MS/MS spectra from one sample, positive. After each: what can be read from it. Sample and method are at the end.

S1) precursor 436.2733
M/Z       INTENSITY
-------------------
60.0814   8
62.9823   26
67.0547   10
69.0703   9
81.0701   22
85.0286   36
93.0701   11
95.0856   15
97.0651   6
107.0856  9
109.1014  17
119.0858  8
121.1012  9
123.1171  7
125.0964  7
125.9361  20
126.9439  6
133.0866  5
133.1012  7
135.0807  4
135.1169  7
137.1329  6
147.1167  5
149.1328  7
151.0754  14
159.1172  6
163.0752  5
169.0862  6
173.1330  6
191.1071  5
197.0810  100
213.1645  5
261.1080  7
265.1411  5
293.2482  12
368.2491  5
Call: Formula candidates: C21H42NO6S+ 0.63. Assuming C21H42NO6S+: fragment formulas: 293.2482 C19H33O2+, 213.1645 C16H21+, 197.0810 C10H13O4+, 191.1071 C12H15O2+, 173.1330 C13H17+, 169.0862 C9H13O3+, 163.0752 C10H11O2+, 159.1172 C12H15+, 151.0754 C9H11O2+, 149.1328 C11H17+, 147.1167 C11H15+, 137.1329 C10H17+, 135.1169 C10H15+, 135.0807 C9H11O+, 133.1012 C10H13+, 125.0964 C8H13O+, 123.1171 C9H15+, 121.1012 C9H13+, 119.0858 C9H11+, 109.1014 C8H13+, 107.0856 C8H11+, 97.0651 C6H9O+, 95.0856 C7H11+, 93.0701 C7H9+, 85.0286 C4H5O2+, 81.0701 C6H9+, 69.0703 C5H9+, 67.0547 C5H7+, 60.0814 C3H10N+. Observed at 259 s.

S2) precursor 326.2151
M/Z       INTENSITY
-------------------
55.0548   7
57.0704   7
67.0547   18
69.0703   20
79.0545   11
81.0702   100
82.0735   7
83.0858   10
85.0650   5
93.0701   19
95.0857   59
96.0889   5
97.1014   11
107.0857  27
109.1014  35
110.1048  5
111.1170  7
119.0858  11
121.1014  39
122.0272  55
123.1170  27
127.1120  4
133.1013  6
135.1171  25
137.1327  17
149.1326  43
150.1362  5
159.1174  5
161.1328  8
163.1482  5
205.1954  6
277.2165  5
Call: Tentatively S-farnesylcysteine, CC(C)=CCCC(C)=CCCC(C)=CCSCC(N)C(=O)O (C18H31NO2S, [M+H]+). Observed at 261 s.
Structure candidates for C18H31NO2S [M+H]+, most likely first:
0.69 S-farnesylcysteine, CC(C)=CCCC(C)=CCCC(C)=CCSCC(N)C(=O)O
0.08 CC(C)=CCCC(C)=CCCC(C)=CCNC(CS)C(=O)O
0.23 none of these
Assigned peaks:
m/z 55.0548 C4H7+
m/z 57.0704 C4H9+
m/z 67.0547 C5H7+
m/z 69.0703 C5H9+
m/z 79.0545 C6H7+
m/z 81.0702 C6H9+
m/z 83.0858 C6H11+
m/z 85.0650 C5H9O+
m/z 93.0701 C7H9+
m/z 95.0857 C7H11+
m/z 97.1014 C7H13+
m/z 107.0857 C8H11+
m/z 109.1014 C8H13+
m/z 111.1170 C8H15+
m/z 119.0858 C9H11+
m/z 121.1014 C9H13+
m/z 122.0272 C3H8NO2S+
m/z 123.1170 C9H15+
m/z 127.1120 C8H15O+
m/z 133.1013 C10H13+
m/z 135.1171 C10H15+
m/z 137.1327 C10H17+
m/z 149.1326 C11H17+
m/z 159.1174 C12H15+
m/z 161.1328 C12H17+
m/z 163.1482 C12H19+
m/z 205.1954 C15H25+
m/z 277.2165 C18H29O2+ loss of H3NS

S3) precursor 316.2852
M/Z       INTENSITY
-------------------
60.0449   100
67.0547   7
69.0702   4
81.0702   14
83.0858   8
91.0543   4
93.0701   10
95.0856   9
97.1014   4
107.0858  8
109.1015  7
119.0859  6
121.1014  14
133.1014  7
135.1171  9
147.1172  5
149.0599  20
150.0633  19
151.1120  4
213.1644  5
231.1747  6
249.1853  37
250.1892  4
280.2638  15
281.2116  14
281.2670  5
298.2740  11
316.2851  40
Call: Likely formula C18H37NO3 ([M+H]+, ion C18H38NO3+). Observed at 262 s.
Assigned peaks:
m/z 60.0449 C2H6NO+
m/z 67.0547 C5H7+
m/z 69.0702 C5H9+
m/z 81.0702 C6H9+
m/z 83.0858 C6H11+
m/z 91.0543 C7H7+
m/z 93.0701 C7H9+
m/z 95.0856 C7H11+
m/z 97.1014 C7H13+
m/z 107.0858 C8H11+
m/z 109.1015 C8H13+
m/z 119.0859 C9H11+
m/z 121.1014 C9H13+
m/z 133.1014 C10H13+
m/z 135.1171 C10H15+
m/z 147.1172 C11H15+
m/z 151.1120 C10H15O+
m/z 280.2638 C18H34NO+ loss of 2 H2O
m/z 298.2740 C18H36NO2+ loss of H2O
m/z 316.2851 C18H38NO3+ (precursor)

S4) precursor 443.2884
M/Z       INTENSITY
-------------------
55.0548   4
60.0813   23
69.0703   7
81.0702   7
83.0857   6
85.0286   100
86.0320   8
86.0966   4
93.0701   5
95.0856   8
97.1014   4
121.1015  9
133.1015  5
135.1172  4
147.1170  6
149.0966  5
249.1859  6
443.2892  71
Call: Formula candidates: C19H44N2O7P+ 0.29. Low-mass fragments fit 149.0966 C10H13O+, 147.1170 C11H15+, 121.1015 C9H13+, 95.0856 C7H11+, 93.0701 C7H9+, 85.0286 C4H5O2+, 83.0857 C6H11+, 81.0702 C6H9+, 69.0703 C5H9+, 60.0813 C3H10N+. Observed at 263 s.

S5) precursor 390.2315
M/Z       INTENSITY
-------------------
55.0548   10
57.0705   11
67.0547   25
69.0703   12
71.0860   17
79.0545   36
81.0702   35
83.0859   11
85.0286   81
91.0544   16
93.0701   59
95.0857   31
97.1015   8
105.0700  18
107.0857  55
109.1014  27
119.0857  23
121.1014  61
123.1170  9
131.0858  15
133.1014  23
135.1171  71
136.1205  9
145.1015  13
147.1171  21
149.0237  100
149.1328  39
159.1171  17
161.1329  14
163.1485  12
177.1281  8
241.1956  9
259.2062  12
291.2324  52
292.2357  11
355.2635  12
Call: Ion formula probably C19H36NO5S+. Another ion of the same compound would help confirm this. Observed at 263 s.
Assigned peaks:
m/z 55.0548 C4H7+
m/z 57.0705 C4H9+
m/z 67.0547 C5H7+
m/z 69.0703 C5H9+
m/z 71.0860 C5H11+
m/z 79.0545 C6H7+
m/z 81.0702 C6H9+
m/z 83.0859 C6H11+
m/z 85.0286 C4H5O2+
m/z 91.0544 C7H7+
m/z 93.0701 C7H9+
m/z 95.0857 C7H11+
m/z 97.1015 C7H13+
m/z 105.0700 C8H9+
m/z 107.0857 C8H11+
m/z 109.1014 C8H13+
m/z 119.0857 C9H11+
m/z 121.1014 C9H13+
m/z 123.1170 C9H15+
m/z 131.0858 C10H11+
m/z 133.1014 C10H13+
m/z 135.1171 C10H15+
m/z 145.1015 C11H13+
m/z 147.1171 C11H15+
m/z 149.0237 C8H5O3+
m/z 149.1328 C11H17+
m/z 159.1171 C12H15+
m/z 161.1329 C12H17+
m/z 163.1485 C12H19+
m/z 177.1281 C12H17O+
m/z 241.1956 C18H25+
m/z 259.2062 C18H27O+
m/z 291.2324 C19H31O2+ loss of H5NO3S

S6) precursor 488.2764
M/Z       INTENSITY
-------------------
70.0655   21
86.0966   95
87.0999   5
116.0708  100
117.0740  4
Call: Ion formula probably C26H38N3O6+. Observed at 264 s.
Assigned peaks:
m/z 70.0655 C4H8N+
m/z 86.0966 C5H12N+
m/z 116.0708 C5H10NO2+

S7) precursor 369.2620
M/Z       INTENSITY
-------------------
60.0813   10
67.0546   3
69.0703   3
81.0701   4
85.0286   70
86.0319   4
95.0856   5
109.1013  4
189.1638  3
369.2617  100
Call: Ion formula probably C19H38NaO5+. Observed at 265 s.
Assigned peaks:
m/z 67.0546 C5H7+
m/z 69.0703 C5H9+
m/z 81.0701 C6H9+
m/z 85.0286 C4H5O2+
m/z 95.0856 C7H11+
m/z 109.1013 C8H13+
m/z 189.1638 C14H21+
m/z 369.2617 C19H38NaO5+ (precursor)

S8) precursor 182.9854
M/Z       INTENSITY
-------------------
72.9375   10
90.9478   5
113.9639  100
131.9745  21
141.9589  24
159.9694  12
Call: Reads as inorganic or metal-containing ion. Observed at 267 s.

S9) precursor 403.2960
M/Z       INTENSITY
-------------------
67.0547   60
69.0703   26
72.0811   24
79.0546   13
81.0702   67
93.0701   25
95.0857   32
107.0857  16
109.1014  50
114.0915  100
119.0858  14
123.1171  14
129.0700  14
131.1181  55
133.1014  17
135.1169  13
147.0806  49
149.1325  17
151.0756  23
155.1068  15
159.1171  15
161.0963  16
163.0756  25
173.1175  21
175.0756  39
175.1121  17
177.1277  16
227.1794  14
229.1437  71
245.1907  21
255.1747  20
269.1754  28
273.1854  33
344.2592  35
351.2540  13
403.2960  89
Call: Ion formula probably C24H39N2O3+. Observed at 267 s.
Assigned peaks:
m/z 67.0547 C5H7+
m/z 69.0703 C5H9+
m/z 72.0811 C4H10N+
m/z 79.0546 C6H7+
m/z 81.0702 C6H9+
m/z 93.0701 C7H9+
m/z 95.0857 C7H11+
m/z 107.0857 C8H11+
m/z 109.1014 C8H13+
m/z 114.0915 C6H12NO+
m/z 119.0858 C9H11+
m/z 123.1171 C9H15+
m/z 129.0700 C10H9+
m/z 131.1181 C6H15N2O+
m/z 133.1014 C10H13+
m/z 135.1169 C10H15+
m/z 147.0806 C10H11O+
m/z 149.1325 C11H17+
m/z 151.0756 C9H11O2+
m/z 155.1068 C9H15O2+
m/z 159.1171 C12H15+
m/z 161.0963 C11H13O+
m/z 163.0756 C10H11O2+
m/z 173.1175 C9H17O3+
m/z 175.0756 C11H11O2+
m/z 175.1121 C12H15O+
m/z 177.1277 C12H17O+
m/z 227.1794 C17H23+
m/z 245.1907 C17H25O+
m/z 255.1747 C18H23O+
m/z 273.1854 C18H25O2+
m/z 344.2592 C22H34NO2+ loss of C2H5NO
m/z 403.2960 C24H39N2O3+ (precursor)

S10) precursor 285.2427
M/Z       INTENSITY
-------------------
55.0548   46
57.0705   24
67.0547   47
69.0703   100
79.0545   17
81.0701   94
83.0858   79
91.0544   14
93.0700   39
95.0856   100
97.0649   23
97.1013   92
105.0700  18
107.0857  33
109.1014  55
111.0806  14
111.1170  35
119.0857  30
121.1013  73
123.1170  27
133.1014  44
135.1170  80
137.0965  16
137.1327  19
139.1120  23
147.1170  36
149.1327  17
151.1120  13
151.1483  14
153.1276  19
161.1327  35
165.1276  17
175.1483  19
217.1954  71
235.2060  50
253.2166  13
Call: Ion formula C17H33O3+; adduct and structure open. Observed at 267 s.
Assigned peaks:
m/z 55.0548 C4H7+
m/z 57.0705 C4H9+
m/z 67.0547 C5H7+
m/z 69.0703 C5H9+
m/z 79.0545 C6H7+
m/z 81.0701 C6H9+
m/z 83.0858 C6H11+
m/z 91.0544 C7H7+
m/z 93.0700 C7H9+
m/z 95.0856 C7H11+
m/z 97.0649 C6H9O+
m/z 97.1013 C7H13+
m/z 105.0700 C8H9+
m/z 107.0857 C8H11+
m/z 109.1014 C8H13+
m/z 111.0806 C7H11O+
m/z 111.1170 C8H15+
m/z 119.0857 C9H11+
m/z 121.1013 C9H13+
m/z 123.1170 C9H15+
m/z 133.1014 C10H13+
m/z 135.1170 C10H15+
m/z 137.0965 C9H13O+
m/z 137.1327 C10H17+
m/z 139.1120 C9H15O+
m/z 147.1170 C11H15+
m/z 149.1327 C11H17+
m/z 151.1120 C10H15O+
m/z 151.1483 C11H19+
m/z 153.1276 C10H17O+
m/z 217.1954 C16H25+ loss of CH8O3
m/z 235.2060 C16H27O+ loss of CH6O2
m/z 253.2166 C16H29O2+ loss of CH4O

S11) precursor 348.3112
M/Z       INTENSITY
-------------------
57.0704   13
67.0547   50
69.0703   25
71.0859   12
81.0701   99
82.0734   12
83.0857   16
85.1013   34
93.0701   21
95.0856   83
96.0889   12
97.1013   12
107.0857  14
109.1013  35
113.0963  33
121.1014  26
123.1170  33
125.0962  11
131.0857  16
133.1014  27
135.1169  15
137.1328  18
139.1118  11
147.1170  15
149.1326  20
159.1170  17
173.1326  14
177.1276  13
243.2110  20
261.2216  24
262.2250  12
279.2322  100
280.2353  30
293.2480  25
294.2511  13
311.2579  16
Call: Ion formula probably C19H42NO4+. Observed at 267 s.
Assigned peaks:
m/z 57.0704 C4H9+
m/z 67.0547 C5H7+
m/z 69.0703 C5H9+
m/z 71.0859 C5H11+
m/z 81.0701 C6H9+
m/z 83.0857 C6H11+
m/z 85.1013 C6H13+
m/z 93.0701 C7H9+
m/z 95.0856 C7H11+
m/z 97.1013 C7H13+
m/z 107.0857 C8H11+
m/z 109.1013 C8H13+
m/z 113.0963 C7H13O+
m/z 121.1014 C9H13+
m/z 123.1170 C9H15+
m/z 125.0962 C8H13O+
m/z 131.0857 C10H11+
m/z 133.1014 C10H13+
m/z 135.1169 C10H15+
m/z 137.1328 C10H17+
m/z 139.1118 C9H15O+
m/z 147.1170 C11H15+
m/z 149.1326 C11H17+
m/z 159.1170 C12H15+
m/z 173.1326 C13H17+
m/z 177.1276 C12H17O+

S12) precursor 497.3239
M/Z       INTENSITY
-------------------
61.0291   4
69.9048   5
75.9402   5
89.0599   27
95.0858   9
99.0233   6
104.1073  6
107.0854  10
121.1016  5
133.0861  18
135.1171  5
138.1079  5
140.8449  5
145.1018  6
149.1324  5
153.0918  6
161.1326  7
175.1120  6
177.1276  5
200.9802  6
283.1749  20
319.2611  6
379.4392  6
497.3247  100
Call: Likely formula C29H46O5 ([M+Na]+, ion C29H46NaO5+). Another ion of the same compound would help confirm this. Observed at 268 s.
Assigned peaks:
m/z 61.0291 C2H5O2+
m/z 95.0858 C7H11+
m/z 107.0854 C8H11+
m/z 121.1016 C9H13+
m/z 135.1171 C10H15+
m/z 145.1018 C11H13+
m/z 149.1324 C11H17+
m/z 153.0918 C9H13O2+
m/z 161.1326 C12H17+
m/z 175.1120 C12H15O+
m/z 177.1276 C12H17O+
m/z 319.2611 C19H36NaO2+
m/z 497.3247 C29H46NaO5+ (precursor)

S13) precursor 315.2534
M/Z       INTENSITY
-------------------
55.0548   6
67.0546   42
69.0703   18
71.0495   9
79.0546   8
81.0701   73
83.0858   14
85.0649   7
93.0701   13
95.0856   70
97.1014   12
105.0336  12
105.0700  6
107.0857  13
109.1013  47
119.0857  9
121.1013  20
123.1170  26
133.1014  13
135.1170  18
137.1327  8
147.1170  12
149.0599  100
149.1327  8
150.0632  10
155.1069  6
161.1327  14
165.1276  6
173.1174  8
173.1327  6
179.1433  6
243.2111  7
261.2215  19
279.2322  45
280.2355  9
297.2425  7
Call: Ion formula C18H35O4+; adduct and structure open. Observed at 268 s.
Assigned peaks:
m/z 55.0548 C4H7+
m/z 67.0546 C5H7+
m/z 69.0703 C5H9+
m/z 71.0495 C4H7O+
m/z 79.0546 C6H7+
m/z 81.0701 C6H9+
m/z 83.0858 C6H11+
m/z 85.0649 C5H9O+
m/z 93.0701 C7H9+
m/z 95.0856 C7H11+
m/z 97.1014 C7H13+
m/z 105.0336 C7H5O+
m/z 105.0700 C8H9+
m/z 107.0857 C8H11+
m/z 109.1013 C8H13+
m/z 119.0857 C9H11+
m/z 121.1013 C9H13+
m/z 123.1170 C9H15+
m/z 133.1014 C10H13+
m/z 135.1170 C10H15+
m/z 137.1327 C10H17+
m/z 147.1170 C11H15+
m/z 149.1327 C11H17+
m/z 155.1069 C9H15O2+
m/z 161.1327 C12H17+
m/z 165.1276 C11H17O+
m/z 173.1174 C9H17O3+
m/z 173.1327 C13H17+
m/z 243.2111 C18H27+ loss of H8O4
m/z 261.2215 C18H29O+ loss of 3 H2O
m/z 279.2322 C18H31O2+ loss of 2 H2O
m/z 297.2425 C18H33O3+ loss of H2O

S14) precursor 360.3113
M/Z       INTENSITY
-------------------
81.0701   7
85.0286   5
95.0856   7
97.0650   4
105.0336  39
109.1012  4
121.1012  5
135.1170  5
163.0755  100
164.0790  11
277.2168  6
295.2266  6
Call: Formula candidates: C20H42NO4+ 0.76. Top candidate: [M+NH4]+ of C20H38O4. Assuming C20H42NO4+: assigned ions: 135.1170 C10H15+, 121.1012 C9H13+, 109.1012 C8H13+, 105.0336 C7H5O+, 97.0650 C6H9O+, 95.0856 C7H11+, 85.0286 C4H5O2+, 81.0701 C6H9+. Observed at 268 s.

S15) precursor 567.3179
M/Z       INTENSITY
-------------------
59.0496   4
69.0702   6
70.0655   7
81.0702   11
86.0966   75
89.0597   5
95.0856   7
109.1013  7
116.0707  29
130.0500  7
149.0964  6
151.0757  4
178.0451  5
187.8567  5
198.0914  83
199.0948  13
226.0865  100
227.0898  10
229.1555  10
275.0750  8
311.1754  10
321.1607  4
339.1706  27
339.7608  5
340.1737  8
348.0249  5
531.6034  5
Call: Formula candidates: C31H43N4O6+ 0.13. Low-mass fragments fit 149.0964 C10H13O+, 130.0500 C5H8NO3+, 116.0707 C5H10NO2+, 109.1013 C8H13+, 95.0856 C7H11+, 86.0966 C5H12N+, 81.0702 C6H9+, 70.0655 C4H8N+, 69.0702 C5H9+. Observed at 270 s.

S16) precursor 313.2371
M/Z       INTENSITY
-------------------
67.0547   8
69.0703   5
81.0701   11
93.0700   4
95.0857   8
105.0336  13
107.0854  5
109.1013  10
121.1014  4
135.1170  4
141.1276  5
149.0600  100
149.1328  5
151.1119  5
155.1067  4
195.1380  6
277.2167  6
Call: Likely formula C18H32O4 ([M+H]+, ion C18H33O4+). A better scan would help confirm this. Observed at 271 s.
Assigned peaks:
m/z 67.0547 C5H7+
m/z 69.0703 C5H9+
m/z 81.0701 C6H9+
m/z 93.0700 C7H9+
m/z 95.0857 C7H11+
m/z 105.0336 C7H5O+
m/z 107.0854 C8H11+
m/z 109.1013 C8H13+
m/z 121.1014 C9H13+
m/z 135.1170 C10H15+
m/z 141.1276 C9H17O+
m/z 149.0600 C9H9O2+
m/z 149.1328 C11H17+
m/z 151.1119 C10H15O+
m/z 155.1067 C9H15O2+
m/z 195.1380 C12H19O2+
m/z 277.2167 C18H29O2+ loss of 2 H2O

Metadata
Organism: Mus musculus
Instrument: Q Exactive
Study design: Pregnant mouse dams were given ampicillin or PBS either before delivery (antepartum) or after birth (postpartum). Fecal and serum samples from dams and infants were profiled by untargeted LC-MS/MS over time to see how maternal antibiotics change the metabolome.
Material: feces
Method: C18 positive mode DDA Q Exactive
Dataset: Maternal Infant Mouse Antibiotics
